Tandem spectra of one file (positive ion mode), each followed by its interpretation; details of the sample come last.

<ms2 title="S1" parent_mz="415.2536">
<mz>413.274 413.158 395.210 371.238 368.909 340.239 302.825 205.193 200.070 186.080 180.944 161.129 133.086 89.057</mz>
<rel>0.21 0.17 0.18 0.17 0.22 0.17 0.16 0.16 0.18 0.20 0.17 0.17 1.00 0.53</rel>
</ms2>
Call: [M+H]+ of C18H38O10; best candidate, uncertain: Nonaethylene glycol, OCCOCCOCCOCCOCCOCCOCCOCCOCCO. Much of the strong signal is not assigned to this ion. It comes off at 2.1 min.

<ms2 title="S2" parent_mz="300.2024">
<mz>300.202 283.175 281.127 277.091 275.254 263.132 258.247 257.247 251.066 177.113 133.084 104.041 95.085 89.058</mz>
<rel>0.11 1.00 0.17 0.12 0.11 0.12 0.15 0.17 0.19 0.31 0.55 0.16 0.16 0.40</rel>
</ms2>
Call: Tentative composition C12H30NO7+. A better scan would help confirm this. It comes off at 2.0 min.

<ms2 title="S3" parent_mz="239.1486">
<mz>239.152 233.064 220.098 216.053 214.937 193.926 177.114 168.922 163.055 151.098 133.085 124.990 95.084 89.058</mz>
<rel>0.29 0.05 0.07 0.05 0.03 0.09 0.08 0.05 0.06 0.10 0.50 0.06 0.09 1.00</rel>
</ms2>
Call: Composition C10H23O6+; not identified further. A better scan would help confirm this. Much of the strong signal is not assigned to this ion. It comes off at 1.3 min.

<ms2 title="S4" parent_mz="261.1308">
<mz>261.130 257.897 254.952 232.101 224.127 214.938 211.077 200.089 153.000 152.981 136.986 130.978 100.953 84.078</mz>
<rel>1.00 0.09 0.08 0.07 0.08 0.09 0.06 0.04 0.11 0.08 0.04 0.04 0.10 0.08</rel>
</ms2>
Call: Tentative composition C10H22NaO6+. Another ion of the same compound would help confirm this. It comes off at 1.8 min.

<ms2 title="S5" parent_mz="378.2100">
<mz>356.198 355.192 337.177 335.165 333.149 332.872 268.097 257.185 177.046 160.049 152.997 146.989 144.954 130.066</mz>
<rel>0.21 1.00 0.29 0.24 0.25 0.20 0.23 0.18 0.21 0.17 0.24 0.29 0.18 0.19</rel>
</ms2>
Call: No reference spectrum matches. No formula scored well. Losses from the precursor: C2H7N to 333.149. It comes off at 1.6 min.

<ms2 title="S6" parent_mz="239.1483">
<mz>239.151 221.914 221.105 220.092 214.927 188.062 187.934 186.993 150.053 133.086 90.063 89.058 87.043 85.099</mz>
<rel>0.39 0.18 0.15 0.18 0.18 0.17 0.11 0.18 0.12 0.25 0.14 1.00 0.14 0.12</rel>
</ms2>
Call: Tentative composition C10H23O6+. May be an in-source fragment. It comes off at 0.9 min.

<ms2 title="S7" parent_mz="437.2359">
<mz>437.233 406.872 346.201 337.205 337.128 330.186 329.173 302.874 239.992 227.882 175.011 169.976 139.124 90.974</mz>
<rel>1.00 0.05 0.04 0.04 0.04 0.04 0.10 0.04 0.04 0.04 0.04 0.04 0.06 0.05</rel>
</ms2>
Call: Tentative composition C18H38NaO10+. Another ion of the same compound would help confirm this. It comes off at 1.3 min.

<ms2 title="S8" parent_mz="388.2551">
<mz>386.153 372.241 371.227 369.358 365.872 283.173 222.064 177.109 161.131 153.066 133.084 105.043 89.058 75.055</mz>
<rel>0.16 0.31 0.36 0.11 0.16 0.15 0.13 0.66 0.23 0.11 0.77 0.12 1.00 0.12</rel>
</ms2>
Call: Tentative composition C16H38NO9+. A better scan would help confirm this. Much of the strong signal is not assigned to this ion. It comes off at 2.1 min.

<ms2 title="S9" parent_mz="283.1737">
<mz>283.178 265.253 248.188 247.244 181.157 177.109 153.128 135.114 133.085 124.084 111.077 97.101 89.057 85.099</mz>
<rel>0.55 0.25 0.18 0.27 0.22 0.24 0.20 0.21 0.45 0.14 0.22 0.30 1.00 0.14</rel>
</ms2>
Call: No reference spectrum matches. No formula scored well. Fragments with one fitting formula: 97.101 C7H13+. It comes off at 1.5 min.

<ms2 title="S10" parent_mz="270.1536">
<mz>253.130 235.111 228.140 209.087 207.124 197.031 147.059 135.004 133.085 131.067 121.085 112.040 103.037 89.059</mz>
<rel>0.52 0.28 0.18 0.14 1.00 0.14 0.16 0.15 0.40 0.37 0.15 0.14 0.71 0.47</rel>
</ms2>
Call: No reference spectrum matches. No formula scored well. Fragments with one fitting formula: 133.085 C6H13O3+, 121.085 C5H13O3+, 89.059 C4H9O2+. It comes off at 1.4 min.

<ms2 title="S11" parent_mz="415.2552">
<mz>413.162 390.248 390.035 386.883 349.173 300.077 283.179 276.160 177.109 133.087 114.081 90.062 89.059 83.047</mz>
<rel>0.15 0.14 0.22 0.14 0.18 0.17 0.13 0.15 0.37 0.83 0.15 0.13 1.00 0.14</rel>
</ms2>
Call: [M+H]+ of C18H38O10; best candidate, uncertain: Nonaethylene glycol, OCCOCCOCCOCCOCCOCCOCCOCCOCCO. Much of the strong signal is not assigned to this ion. It comes off at 2.1 min.

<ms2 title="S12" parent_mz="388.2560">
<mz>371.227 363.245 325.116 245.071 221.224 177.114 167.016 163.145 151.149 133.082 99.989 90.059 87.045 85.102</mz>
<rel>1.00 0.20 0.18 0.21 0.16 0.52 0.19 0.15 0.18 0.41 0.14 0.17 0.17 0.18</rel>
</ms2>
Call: Tentative composition C16H38NO9+. A better scan would help confirm this. It comes off at 2.0 min.

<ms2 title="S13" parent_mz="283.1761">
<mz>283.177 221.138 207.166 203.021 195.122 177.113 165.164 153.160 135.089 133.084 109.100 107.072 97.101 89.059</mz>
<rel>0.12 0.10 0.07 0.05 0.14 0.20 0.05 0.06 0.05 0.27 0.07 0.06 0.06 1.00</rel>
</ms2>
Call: [M+H]+ of C12H26O7; best candidate, uncertain: Hexaethylene glycol, OCCOCCOCCOCCOCCOCCO. (p = 0.58). It comes off at 2.1 min.
Ranked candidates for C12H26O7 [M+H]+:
Hexaethylene glycol, OCCOCCOCCOCCOCCOCCO 58%
not listed 42%
Annotated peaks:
89.059 = C4H9O2+ loss of C8H18O5
97.101 = C7H13+ loss of C5H14O7
109.100 = C8H13+ loss of C4H14O7
195.122 = C8H19O5+ loss of C4H8O2
221.138 = C10H21O5+ loss of C2H6O2
283.177 = C12H27O7+ precursor

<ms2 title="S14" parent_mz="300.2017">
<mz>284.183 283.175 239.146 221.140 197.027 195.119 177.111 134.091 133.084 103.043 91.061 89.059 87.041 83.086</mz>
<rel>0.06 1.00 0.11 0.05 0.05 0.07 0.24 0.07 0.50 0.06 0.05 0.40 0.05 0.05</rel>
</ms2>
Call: [M+NH4]+ of C12H26O7; best candidate, uncertain: Hexaethylene glycol, OCCOCCOCCOCCOCCOCCO. (p = 0.58). It comes off at 2.2 min.
Ranked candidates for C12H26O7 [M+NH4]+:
Hexaethylene glycol, OCCOCCOCCOCCOCCOCCO 58%
not listed 42%
Annotated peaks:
89.059 = C4H9O2+
283.175 = C12H27O7+ loss of NH3

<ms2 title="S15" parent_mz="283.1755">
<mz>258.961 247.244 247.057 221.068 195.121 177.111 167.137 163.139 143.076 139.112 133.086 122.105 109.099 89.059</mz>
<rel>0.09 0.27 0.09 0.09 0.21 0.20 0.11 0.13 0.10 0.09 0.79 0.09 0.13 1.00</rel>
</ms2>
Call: [M+H]+ of C12H26O7; best candidate, uncertain: Hexaethylene glycol, OCCOCCOCCOCCOCCOCCO. Class: Organooxygen compounds. (p = 0.58). It comes off at 2.1 min.
Ranked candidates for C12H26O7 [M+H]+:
Hexaethylene glycol, OCCOCCOCCOCCOCCOCCO 58%
not listed 42%
Annotated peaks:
89.059 = C4H9O2+ loss of C8H18O5
133.086 = C6H13O3+ loss of C6H14O4
139.112 = C9H15O+ loss of C3H12O6
177.111 = C8H17O4+ loss of C4H10O3
195.121 = C8H19O5+ loss of C4H8O2

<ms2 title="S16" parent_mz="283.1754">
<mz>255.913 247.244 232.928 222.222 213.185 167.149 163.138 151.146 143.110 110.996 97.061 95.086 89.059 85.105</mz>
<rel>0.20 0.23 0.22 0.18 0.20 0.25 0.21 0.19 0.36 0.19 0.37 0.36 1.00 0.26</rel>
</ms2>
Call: Composition C12H27O7+; not identified further. A better scan would help confirm this. Much of the strong signal is not assigned to this ion. It comes off at 1.9 min.

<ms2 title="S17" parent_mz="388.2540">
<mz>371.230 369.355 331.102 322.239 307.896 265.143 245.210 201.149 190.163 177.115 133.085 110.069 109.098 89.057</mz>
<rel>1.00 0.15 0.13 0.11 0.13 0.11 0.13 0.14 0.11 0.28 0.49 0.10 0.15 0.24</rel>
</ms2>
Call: Tentative composition C16H38NO9+. It comes off at 1.9 min.

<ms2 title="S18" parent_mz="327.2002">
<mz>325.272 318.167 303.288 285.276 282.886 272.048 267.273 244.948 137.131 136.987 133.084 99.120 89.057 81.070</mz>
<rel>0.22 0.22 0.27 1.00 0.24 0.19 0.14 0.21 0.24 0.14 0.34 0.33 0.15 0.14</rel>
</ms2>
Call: Composition C14H31O8+; not identified further. A better scan would help confirm this. Much of the strong signal is not assigned to this ion. It comes off at 2.0 min.

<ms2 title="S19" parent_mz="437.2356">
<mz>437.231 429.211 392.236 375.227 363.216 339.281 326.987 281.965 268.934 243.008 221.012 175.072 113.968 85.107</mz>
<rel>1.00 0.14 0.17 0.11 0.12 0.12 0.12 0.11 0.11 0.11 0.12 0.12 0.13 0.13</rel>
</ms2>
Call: Tentative composition C18H38NaO10+. Another ion of the same compound would help confirm this. Much of the strong signal is not assigned to this ion. It comes off at 1.2 min.

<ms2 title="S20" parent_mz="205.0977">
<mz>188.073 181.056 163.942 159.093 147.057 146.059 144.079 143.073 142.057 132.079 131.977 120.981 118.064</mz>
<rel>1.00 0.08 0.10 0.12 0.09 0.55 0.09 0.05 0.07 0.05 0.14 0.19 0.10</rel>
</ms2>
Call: Composition C11H13N2O2+; not identified further. A better scan would help confirm this. It comes off at 1.2 min.

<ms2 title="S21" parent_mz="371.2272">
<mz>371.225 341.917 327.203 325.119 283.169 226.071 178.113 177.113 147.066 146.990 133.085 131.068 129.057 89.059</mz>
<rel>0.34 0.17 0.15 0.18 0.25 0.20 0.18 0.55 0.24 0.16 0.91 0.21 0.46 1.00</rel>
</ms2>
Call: Tentative composition C16H35O9+. It comes off at 2.2 min.

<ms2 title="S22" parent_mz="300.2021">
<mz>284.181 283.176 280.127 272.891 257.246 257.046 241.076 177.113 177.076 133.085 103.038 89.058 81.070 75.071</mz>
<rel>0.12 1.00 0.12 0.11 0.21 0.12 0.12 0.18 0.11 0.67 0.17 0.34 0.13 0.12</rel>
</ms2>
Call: Tentative composition C12H30NO7+. A better scan would help confirm this. It comes off at 2.0 min.

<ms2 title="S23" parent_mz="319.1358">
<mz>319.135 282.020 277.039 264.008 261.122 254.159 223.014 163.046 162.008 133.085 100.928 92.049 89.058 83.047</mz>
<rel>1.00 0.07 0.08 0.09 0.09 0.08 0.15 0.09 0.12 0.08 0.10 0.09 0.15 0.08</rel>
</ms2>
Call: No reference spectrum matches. No formula scored well. Fragments with one fitting formula: 92.049 C6H6N+. It comes off at 0.9 min.

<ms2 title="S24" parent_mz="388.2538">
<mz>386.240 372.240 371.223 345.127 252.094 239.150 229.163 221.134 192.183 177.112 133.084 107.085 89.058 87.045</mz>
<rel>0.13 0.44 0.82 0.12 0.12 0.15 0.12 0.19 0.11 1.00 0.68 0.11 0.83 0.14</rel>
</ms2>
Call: Likely Octaethylene glycol, OCCOCCOCCOCCOCCOCCOCCOCCO (C16H34O9, [M+NH4]+). It comes off at 2.2 min.

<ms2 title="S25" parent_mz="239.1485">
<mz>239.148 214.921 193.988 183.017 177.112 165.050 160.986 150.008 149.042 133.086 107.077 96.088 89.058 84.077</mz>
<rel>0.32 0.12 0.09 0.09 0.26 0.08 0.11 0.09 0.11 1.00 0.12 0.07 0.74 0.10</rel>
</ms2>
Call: Composition C10H23O6+; not identified further. A better scan would help confirm this. It comes off at 1.3 min.

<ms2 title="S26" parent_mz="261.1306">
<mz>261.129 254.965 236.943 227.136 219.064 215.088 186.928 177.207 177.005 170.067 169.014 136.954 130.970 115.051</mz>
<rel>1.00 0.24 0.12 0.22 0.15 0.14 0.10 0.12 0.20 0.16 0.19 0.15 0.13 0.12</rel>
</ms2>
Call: Tentative composition C10H22NaO6+. Another ion of the same compound would help confirm this. Much of the strong signal is not assigned to this ion. It comes off at 1.9 min.

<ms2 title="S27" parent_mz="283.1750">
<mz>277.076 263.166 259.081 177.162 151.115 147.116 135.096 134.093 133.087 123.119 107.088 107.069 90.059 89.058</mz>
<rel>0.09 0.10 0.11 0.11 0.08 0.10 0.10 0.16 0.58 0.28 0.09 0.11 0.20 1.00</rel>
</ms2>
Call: [M+H]+ of C12H26O7; a weak lead is Hexaethylene glycol, OCCOCCOCCOCCOCCOCCO or something close to it. It comes off at 2.1 min.

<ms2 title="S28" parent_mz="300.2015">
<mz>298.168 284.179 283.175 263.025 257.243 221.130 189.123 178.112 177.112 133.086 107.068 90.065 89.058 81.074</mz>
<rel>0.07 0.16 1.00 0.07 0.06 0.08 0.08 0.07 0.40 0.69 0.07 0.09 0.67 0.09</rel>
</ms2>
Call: [M+NH4]+ of C12H26O7; best candidate, uncertain: Hexaethylene glycol, OCCOCCOCCOCCOCCOCCO. (p = 0.58). It comes off at 2.2 min.
Ranked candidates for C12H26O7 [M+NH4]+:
Hexaethylene glycol, OCCOCCOCCOCCOCCOCCO 58%
not listed 42%
Annotated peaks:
89.058 = C4H9O2+
133.086 = C6H13O3+ loss of C6H17NO4
283.175 = C12H27O7+ loss of NH3

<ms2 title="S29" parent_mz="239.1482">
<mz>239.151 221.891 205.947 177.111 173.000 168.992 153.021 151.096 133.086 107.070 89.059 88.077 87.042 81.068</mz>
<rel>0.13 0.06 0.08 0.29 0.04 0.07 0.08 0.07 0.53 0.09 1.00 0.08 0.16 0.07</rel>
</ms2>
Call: [M+H]+ of C10H22O6; best candidate, uncertain: pentaethylene glycol, OCCOCCOCCOCCOCCO. (p = 0.68). It comes off at 1.3 min.
Ranked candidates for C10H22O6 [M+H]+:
pentaethylene glycol, OCCOCCOCCOCCOCCO 68%
2-[2-[1-[2-(2-hydroxyethoxy)ethoxy]ethoxy]ethoxy]ethanol, CC(OCCOCCO)OCCOCCO 4%
not listed 28%
Annotated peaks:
89.059 = C4H9O2+ loss of C6H14O4
107.070 = C4H11O3+ loss of C6H12O3
133.086 = C6H13O3+ loss of C4H10O3
151.096 = C6H15O4+ loss of C4H8O2
177.111 = C8H17O4+ loss of C2H6O2

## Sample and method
Organism: Homo sapiens
MS platform: maXis
Preparation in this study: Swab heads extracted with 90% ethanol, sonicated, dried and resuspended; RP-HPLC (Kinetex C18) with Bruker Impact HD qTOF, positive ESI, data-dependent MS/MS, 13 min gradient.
Extract: 90% ethanol
Material: feces (swab extract)
Method: RP C18 LC-MS/MS positive, maXis qTOF
Project: AMG 500 antibiotics 09222016
MassIVE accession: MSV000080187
